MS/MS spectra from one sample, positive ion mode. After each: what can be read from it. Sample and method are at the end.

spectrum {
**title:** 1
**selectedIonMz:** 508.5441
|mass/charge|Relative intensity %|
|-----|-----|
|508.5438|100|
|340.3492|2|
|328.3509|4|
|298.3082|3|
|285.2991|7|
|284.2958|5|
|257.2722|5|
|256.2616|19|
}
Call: C34H70NO+; most likely C34H69NO as [M+H]+. No structure assigned. It comes off at 12.3 min.

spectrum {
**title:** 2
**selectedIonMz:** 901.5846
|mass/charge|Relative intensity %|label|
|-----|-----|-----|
|901.5831|71|C56H77N4O6+ (precursor)|
|899.6910|12||
|899.5270|7||
|870.5747|8||
|870.5092|7||
|723.4889|7||
|629.4824|6|C45H61N2+|
|626.2527|6||
|624.2969|18||
|623.2864|53|C36H39N4O6+|
|622.2736|9||
|609.2762|7||
|608.2736|10|C36H38N3O6+|
|592.2638|46||
|591.3452|7|C40H47O4+|
|591.2577|100|C35H35N4O5+|
|566.2560|7||
|565.2589|10|C36H37O6+|
|564.2661|29||
|563.2688|42||
|560.2432|14|C36H34NO5+|
|559.2381|23||
|559.1499|7||
|558.2406|7||
|545.2571|8||
|538.2598|9||
|537.2520|15|C34H35NO5+•|
|532.2390|15||
|531.2411|35|C35H33NO4+•|
|531.1845|9||
|515.2390|13|C32H35O6+|
|503.2445|15|C32H31N4O2+|
|502.2227|7|C30H32NO6+|
|459.2209|7|C23H31N4O6+|
|340.7238|7||
|309.2203|6|C22H29O+|
}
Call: C56H77N4O6+; most likely C56H76N4O6 as [M+H]+. No structure assigned. Confidence 0.71. It comes off at 11.5 min.
Candidates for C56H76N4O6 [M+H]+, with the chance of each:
  C=CC1=C(C)C2=NC1=CC1=NC(=CC3=C(C)C4=C(O)C(OC)(C(=O)OC)C(=C5NC(=C2)C(C)C5CCC(=O)OCC=C(C)CCCC(C)CCCC(C)CCCC(C)C)C4=N3)C(CC)=C1C: 19%
  none of these: 81%

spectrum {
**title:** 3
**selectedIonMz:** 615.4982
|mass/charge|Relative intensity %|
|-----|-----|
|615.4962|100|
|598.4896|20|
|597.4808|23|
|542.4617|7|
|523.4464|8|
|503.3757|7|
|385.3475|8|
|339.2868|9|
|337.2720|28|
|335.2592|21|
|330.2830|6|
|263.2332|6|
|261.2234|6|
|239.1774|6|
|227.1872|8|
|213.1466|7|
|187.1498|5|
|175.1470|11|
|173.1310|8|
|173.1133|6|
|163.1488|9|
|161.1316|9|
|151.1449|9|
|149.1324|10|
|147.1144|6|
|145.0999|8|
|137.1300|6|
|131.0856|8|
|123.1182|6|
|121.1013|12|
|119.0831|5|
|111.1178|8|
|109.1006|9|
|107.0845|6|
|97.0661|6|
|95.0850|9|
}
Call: Best ion formula, uncertain: C39H67O5+. It comes off at 10.4 min.

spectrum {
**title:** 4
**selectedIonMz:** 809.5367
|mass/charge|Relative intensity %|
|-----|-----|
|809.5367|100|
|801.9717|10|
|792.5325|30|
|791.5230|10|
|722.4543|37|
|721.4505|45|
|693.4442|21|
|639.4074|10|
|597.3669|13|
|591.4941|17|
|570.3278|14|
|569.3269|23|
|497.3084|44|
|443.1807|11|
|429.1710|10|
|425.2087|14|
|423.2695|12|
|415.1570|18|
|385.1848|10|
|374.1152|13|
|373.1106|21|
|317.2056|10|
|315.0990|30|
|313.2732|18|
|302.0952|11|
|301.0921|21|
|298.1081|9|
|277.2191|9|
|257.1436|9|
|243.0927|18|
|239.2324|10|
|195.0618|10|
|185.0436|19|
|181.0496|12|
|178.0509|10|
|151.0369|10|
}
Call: Mass differences fit H2O to 791.5230. Formula: undetermined. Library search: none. It comes off at 9.7 min.

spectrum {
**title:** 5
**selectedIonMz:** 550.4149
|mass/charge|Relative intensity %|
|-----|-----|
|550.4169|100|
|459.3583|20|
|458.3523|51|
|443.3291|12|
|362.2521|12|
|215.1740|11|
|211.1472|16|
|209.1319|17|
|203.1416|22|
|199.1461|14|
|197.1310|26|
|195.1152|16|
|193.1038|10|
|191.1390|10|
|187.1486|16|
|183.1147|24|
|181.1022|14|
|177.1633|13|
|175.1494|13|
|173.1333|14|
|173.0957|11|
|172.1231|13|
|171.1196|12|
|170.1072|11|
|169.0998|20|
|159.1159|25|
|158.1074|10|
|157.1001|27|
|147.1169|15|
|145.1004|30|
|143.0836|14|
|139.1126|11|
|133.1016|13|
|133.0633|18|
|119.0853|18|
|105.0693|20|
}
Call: By mass alone: 169.0998 C13H13+, 159.1159 C12H15+, 157.1001 C12H13+, 147.1169 C11H15+, 145.1004 C11H13+, 119.0853 C9H11+, 105.0693 C8H9+. Formula: undetermined. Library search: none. It comes off at 11.4 min.

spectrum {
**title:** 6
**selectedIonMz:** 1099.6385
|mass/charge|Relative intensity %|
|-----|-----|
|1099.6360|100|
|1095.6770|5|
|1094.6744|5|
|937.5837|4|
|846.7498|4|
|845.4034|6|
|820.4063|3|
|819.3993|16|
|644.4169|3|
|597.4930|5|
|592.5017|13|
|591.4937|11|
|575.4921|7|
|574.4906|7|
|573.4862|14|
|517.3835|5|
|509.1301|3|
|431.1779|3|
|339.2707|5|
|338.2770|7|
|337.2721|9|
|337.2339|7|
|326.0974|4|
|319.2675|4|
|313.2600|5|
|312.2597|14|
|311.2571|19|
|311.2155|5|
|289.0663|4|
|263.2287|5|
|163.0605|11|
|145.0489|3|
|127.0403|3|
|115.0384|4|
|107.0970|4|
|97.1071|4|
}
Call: Mass differences fit C6H10O5 to 937.5837. By mass alone: 115.0384 C5H7O3+. Formula: undetermined. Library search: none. It comes off at 9.4 min.

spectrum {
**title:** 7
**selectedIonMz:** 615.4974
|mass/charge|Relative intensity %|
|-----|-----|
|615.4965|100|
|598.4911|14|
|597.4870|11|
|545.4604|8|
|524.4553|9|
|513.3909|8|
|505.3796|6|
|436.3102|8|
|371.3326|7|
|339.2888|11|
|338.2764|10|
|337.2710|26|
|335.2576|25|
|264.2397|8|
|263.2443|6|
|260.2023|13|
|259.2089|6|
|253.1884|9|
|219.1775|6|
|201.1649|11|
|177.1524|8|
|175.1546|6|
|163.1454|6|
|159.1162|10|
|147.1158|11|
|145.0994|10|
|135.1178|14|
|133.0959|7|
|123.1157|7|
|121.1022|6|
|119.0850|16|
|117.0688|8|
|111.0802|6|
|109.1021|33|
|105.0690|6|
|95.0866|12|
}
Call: Ion formula C39H67O5+; adduct and structure open. It comes off at 9.7 min.

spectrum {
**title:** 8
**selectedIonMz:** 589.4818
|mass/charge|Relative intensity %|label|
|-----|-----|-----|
|589.4810|100|C37H65O5+ (precursor)|
|573.4816|5||
|572.4725|14||
|571.4707|30|C37H63O4+|
|515.4453|5|C34H59O3+|
|337.2693|9||
|336.2614|10||
|335.2563|27|C21H35O3+|
|312.2597|9||
|311.2575|37|C19H35O3+|
|309.2397|7||
|277.2144|5|C18H29O2+|
|275.2328|5||
|261.2211|14|C18H29O+|
|243.2135|4||
|187.1491|7||
|177.1676|5||
|175.1496|4||
|173.1309|5||
|165.1608|5||
|163.1497|4||
|159.1166|7|C12H15+|
|151.1498|7||
|149.1333|9||
|147.1168|6|C11H15+|
|145.1037|5||
|137.1330|5|C10H17+|
|135.1168|8|C10H15+|
|133.0997|10||
|131.0849|4|C10H11+|
|123.1153|6||
|121.1003|12|C9H13+|
|117.0716|5||
|109.0990|12||
|107.0856|7|C8H11+|
|95.0863|9||
}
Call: C37H65O5+; most likely C37H64O5 as [M+H]+. No structure assigned. Class: Glycerolipids. This scan alone may not settle the call. Confidence 0.92. It comes off at 10.3 min.

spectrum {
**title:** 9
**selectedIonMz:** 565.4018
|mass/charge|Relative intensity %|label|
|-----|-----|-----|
|565.4025|30|C40H53O2+ (precursor)|
|563.4742|9||
|364.2667|11||
|363.2657|18|C26H35O+|
|361.2538|10||
|283.2051|9|C20H27O+|
|269.1900|8|C19H25O+|
|227.1425|8|C16H19O+|
|217.1559|11||
|215.1435|13|C15H19O+|
|209.1320|12|C16H17+|
|204.1435|10||
|203.1418|77|C14H19O+|
|197.1317|8|C15H17+|
|187.1483|8|C14H19+|
|185.1333|11||
|185.0966|11||
|184.1248|10||
|183.1157|8|C14H15+|
|173.1315|10|C13H17+|
|171.1165|20|C13H15+|
|159.1179|11||
|157.1002|13|C12H13+|
|147.1155|8|C11H15+|
|147.0814|12||
|145.1004|14|C11H13+|
|143.0856|11|C11H11+|
|139.1123|17|C9H15O+|
|135.1156|9|C10H15+|
|134.0674|11||
|133.0646|100|C9H9O+|
|131.0870|9||
|129.0705|9||
|121.1016|9|C9H13+|
|119.0854|21|C9H11+|
|105.0695|14|C8H9+|
}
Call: [M+H]+ of C40H52O2; best candidate, uncertain: Canthaxanthin (Euglenanone), CC(C=CC=C(C)C=CC1=C(C)C(=O)CCC1(C)C)=CC=CC=C(C)C=CC=C(C)C=CC1=C(C)C(=O)CCC1(C)C. Class: Prenol lipids. Confidence 0.70. It comes off at 10.2 min.
Candidates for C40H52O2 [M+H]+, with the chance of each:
  Canthaxanthin (Euglenanone), CC(C=CC=C(C)C=CC1=C(C)C(=O)CCC1(C)C)=CC=CC=C(C)C=CC=C(C)C=CC1=C(C)C(=O)CCC1(C)C: 70%
  CC(C=CC=C(C)C=CC1=CC(=O)C(C)CC1(C)C)=CC=CC=C(C)C=CC=C(C)C=CC1=C(C)C(=O)CCC1(C)C: 5%
  CC(C=CC=C(C)C=CC1=C(C)C(=O)CCC1(C)C)=CC=CC=C(C)C=CC=C(C)C=CC1C=C(C)C(=O)CC1(C)C: 3%
  none of these: 22%

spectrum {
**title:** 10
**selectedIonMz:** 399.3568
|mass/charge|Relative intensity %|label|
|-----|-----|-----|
|399.3557|14|C23H47N2O3+ (precursor)|
|339.4160|7||
|298.2994|9||
|297.2967|20||
|296.2939|100|C19H38NO+|
}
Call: [M+H]+ of C23H46N2O3; probably pendecamaine, CCCCCCCCCCCCCCCC(=O)NCCC[N+](C)(C)CC(=O)[O-] or a near isomer. Class: Carboxylic acids and derivatives. Confidence 0.80. It comes off at 4.9 min.
Candidates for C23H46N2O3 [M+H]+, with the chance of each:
  pendecamaine, CCCCCCCCCCCCCCCC(=O)NCCC[N+](C)(C)CC(=O)[O-]: 80%
  none of these: 20%

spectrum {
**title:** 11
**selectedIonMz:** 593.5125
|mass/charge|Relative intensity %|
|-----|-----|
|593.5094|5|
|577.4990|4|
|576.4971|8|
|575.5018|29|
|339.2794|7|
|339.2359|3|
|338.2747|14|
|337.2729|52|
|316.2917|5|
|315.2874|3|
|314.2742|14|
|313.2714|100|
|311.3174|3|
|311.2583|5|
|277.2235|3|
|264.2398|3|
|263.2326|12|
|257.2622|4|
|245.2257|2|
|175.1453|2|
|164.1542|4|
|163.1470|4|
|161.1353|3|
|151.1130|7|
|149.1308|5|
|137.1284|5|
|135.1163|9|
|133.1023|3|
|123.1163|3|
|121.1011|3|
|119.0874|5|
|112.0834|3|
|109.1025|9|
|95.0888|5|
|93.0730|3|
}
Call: Mass differences fit H2O to 575.5018. Formula candidates: C37H69O5+ (score 0.95, explains 44%). If right, neutral C37H68O5, [M+H]+. Assuming C37H69O5+: fragments: 575.5018 C37H67O4+, 337.2729 C21H37O3+, 313.2714 C19H37O3+, 311.2583 C19H35O3+, 135.1163 C10H15+. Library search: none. It comes off at 10.5 min.

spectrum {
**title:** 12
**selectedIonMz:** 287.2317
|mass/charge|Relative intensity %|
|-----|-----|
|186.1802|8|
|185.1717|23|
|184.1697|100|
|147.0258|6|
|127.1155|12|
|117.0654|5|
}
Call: Formula candidates: C15H31N2O3+ (score 0.25, explains 47%). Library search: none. It comes off at 2.8 min.

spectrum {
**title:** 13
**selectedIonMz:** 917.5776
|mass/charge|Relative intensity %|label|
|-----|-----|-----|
|917.5763|100|C56H77N4O7+ (precursor)|
|886.5597|12|C55H74N4O6+•|
|885.5543|19|C55H73N4O6+|
|799.5573|8||
|779.5658|7||
|778.5692|7|C50H74N4O3+•|
|752.5240|9|C49H70NO5+|
|642.2488|7||
|641.2617|13||
|640.2817|34||
|639.2848|40||
|623.2436|7||
|608.2529|21||
|607.4146|8|C42H55O3+|
|607.2520|56|C35H35N4O6+|
|606.2485|8|C37H36NO7+|
|591.2482|9|C36H35N2O6+|
|580.2657|39|C36H38NO6+|
|580.1840|7||
|579.2604|66|C34H35N4O5+|
|567.2474|7|C34H35N2O6+|
|566.2480|16|C33H34N4O5+•|
|565.2486|46||
|563.2297|11|C33H31N4O5+|
|553.2704|13||
|552.2701|25||
|531.2430|7||
|522.2622|9|C34H36NO4+|
|521.2468|14||
|520.2404|7|C29H34N3O6+|
|504.2377|14|C30H34NO6+|
|503.2429|27||
|501.2185|8|C38H29O+|
|480.2550|18||
|479.2452|8||
|97.0719|7||
}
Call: Best ion formula, uncertain: C56H77N4O7+. Confidence 0.63. It comes off at 11.1 min.
Candidates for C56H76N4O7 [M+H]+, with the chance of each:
  C=Cc1c(C)c2cc3nc(c4c5nc(cc6[nH]c(cc1[nH]2)c(C)c6CC)C(C)=C5C(=O)OC4(OC)C(=O)OC)C(CCC(=O)OCC=C(C)CCCC(C)CCCC(C)CCCC(C)C)C3C: 50%
  none of these: 50%

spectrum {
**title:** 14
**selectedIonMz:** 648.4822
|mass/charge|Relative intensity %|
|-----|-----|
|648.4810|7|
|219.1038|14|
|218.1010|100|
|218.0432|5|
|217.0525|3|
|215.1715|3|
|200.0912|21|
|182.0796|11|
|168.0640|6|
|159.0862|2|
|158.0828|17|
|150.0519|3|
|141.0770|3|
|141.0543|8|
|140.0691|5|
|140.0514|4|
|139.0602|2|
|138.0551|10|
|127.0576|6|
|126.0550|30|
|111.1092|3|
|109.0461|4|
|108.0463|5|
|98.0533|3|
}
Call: By mass alone: 141.0543 C7H9O3+, 138.0551 C7H8NO2+, 126.0550 C6H8NO2+. Formula: undetermined. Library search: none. It comes off at 7.6 min.

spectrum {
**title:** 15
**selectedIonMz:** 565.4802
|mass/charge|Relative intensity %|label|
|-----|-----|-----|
|565.4783|29|C35H65O5+ (precursor)|
|549.4040|6||
|548.4691|25||
|547.5671|8||
|547.4698|38|C35H63O4+|
|363.2723|8||
|349.2526|10||
|337.2744|11|C21H37O3+|
|312.2544|21||
|311.2556|100|C19H35O3+|
|311.2049|7||
|285.2354|11||
|253.0724|7||
|237.2220|9||
|227.1845|7||
|219.2047|6||
|193.0906|7||
|189.1259|7|C13H17O+|
|183.1168|12|C14H15+|
|175.1510|6||
|171.1192|6||
|161.1304|6||
|160.1248|7||
|157.1008|12|C12H13+|
|149.1302|6||
|148.0877|7||
|145.1017|6|C11H13+|
|139.1147|6||
|136.1206|8||
|129.0793|10||
|121.1004|11|C9H13+|
|119.0839|6||
|109.1006|6|C8H13+|
|107.0867|14||
|97.0611|7||
|95.0859|11|C7H11+|
}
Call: Best ion formula, uncertain: C35H65O5+. It comes off at 9.8 min.

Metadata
Study organism: Alcyonacea
MS platform: maXis 4G
Preparation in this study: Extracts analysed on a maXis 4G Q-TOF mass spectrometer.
Method: maXis 4G, LC-MS/MS
Data set: SIO coral
Keywords: coral
